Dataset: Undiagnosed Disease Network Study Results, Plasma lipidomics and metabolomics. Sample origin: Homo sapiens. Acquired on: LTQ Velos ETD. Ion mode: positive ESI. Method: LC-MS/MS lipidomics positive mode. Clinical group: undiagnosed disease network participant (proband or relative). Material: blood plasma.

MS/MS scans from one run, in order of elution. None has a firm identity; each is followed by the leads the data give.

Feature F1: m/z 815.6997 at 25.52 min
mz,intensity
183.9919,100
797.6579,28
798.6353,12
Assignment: Ion formula probably C47H96N2O6P+. A better scan would help confirm this. (p = 0.88)

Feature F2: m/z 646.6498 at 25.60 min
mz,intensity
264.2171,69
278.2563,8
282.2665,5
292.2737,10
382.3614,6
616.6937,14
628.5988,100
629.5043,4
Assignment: Ion formula probably C43H84NO2+. A better scan would help confirm this. Some main peaks are unassigned, so the spectrum may be mixed.

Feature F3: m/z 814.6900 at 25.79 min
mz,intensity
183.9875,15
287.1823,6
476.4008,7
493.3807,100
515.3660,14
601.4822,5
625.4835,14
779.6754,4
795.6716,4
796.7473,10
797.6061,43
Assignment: Ion formula probably C51H92NO6+. A better scan would help confirm this.
